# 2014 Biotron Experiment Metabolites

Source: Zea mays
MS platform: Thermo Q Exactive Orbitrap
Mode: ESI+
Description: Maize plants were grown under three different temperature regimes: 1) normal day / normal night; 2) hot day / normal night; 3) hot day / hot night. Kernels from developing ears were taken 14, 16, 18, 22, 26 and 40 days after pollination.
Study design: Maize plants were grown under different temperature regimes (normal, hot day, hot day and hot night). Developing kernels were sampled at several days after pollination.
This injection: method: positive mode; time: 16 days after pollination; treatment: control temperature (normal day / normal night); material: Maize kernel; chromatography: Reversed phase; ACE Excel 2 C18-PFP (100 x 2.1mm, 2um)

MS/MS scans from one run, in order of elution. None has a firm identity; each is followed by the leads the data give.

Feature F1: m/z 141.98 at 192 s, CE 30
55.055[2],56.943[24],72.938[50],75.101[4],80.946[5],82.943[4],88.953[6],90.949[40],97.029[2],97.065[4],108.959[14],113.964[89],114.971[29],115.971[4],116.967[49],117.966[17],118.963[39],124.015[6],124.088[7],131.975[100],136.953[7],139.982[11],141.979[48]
Likely inorganic or metal-containing ion. Confidence 0.80. The spectrum may be mixed.

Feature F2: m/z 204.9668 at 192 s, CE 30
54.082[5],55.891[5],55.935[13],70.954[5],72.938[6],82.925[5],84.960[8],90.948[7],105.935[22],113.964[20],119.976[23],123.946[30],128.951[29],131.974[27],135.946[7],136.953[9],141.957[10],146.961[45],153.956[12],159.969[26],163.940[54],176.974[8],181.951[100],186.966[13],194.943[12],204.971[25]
Likely inorganic or metal-containing ion. Confidence 0.80. The spectrum may be mixed.

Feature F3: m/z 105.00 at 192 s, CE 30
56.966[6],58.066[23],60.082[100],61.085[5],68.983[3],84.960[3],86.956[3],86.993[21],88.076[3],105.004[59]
Unknown.

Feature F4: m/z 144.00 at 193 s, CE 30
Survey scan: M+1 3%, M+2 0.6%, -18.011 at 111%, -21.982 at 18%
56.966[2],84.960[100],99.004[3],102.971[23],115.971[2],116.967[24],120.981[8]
Likely inorganic or metal-containing ion. Confidence 0.80.

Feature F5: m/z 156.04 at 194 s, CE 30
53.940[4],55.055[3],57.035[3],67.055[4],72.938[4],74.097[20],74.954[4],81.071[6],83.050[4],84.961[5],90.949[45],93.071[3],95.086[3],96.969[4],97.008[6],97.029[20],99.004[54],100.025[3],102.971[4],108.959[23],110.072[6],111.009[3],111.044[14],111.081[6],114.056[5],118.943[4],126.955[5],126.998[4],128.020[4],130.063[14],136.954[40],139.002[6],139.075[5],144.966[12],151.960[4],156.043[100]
Small ions: 111.009 C5H3O3+, 57.035 C3H5O+.

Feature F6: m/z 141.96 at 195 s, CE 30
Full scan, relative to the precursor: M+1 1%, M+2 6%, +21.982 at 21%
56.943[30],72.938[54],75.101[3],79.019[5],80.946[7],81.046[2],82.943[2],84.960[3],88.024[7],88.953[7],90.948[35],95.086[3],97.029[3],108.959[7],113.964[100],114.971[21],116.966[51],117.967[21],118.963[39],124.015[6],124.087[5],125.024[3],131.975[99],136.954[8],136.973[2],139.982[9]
Likely inorganic or metal-containing ion. Confidence 0.80.

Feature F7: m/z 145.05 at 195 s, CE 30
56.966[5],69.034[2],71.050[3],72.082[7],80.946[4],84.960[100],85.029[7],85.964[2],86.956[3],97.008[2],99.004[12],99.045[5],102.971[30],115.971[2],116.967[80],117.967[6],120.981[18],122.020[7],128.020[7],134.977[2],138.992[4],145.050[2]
Small ions: 85.029 C4H5O2+. The spectrum may be mixed.

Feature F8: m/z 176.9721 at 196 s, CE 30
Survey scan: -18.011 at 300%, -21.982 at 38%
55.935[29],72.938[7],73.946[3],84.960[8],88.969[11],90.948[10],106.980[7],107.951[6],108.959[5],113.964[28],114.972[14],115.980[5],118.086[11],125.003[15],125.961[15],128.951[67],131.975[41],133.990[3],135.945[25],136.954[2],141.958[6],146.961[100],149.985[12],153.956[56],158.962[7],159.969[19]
Likely inorganic or metal-containing ion. Confidence 0.80.

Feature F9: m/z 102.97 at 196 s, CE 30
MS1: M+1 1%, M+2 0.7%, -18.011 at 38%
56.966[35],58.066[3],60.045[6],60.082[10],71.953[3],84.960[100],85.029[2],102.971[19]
No confident match or formula.

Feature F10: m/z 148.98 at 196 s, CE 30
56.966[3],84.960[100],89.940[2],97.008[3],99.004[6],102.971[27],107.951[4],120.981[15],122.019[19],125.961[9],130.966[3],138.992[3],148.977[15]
Likely inorganic or metal-containing ion. Confidence 0.80.

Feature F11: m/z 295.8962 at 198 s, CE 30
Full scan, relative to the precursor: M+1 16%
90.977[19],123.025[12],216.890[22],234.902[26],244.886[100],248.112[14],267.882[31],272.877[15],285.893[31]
Likely inorganic or metal-containing ion. Confidence 0.80.

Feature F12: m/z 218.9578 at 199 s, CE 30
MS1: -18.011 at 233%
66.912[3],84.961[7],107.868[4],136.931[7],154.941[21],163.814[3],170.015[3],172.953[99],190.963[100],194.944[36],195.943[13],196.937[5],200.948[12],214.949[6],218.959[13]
Likely inorganic or metal-containing ion. Confidence 0.80.

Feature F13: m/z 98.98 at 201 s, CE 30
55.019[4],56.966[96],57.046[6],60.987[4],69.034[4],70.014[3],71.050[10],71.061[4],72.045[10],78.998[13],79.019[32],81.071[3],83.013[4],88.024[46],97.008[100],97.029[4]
Not annotated.

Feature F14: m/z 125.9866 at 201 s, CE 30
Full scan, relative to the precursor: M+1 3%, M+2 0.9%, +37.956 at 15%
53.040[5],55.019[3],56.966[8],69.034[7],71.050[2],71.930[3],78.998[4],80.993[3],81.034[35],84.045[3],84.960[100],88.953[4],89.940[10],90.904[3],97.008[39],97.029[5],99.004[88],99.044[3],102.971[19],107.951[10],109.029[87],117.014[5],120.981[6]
Likely inorganic or metal-containing ion. Confidence 0.80.

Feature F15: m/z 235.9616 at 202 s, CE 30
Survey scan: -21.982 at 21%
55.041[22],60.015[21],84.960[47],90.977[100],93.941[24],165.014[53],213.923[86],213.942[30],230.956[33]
Likely inorganic or metal-containing ion. Confidence 0.65.

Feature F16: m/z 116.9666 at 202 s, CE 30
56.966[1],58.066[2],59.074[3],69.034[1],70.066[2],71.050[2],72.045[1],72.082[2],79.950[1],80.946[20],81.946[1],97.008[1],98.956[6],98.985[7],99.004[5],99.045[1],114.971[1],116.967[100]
No annotation.
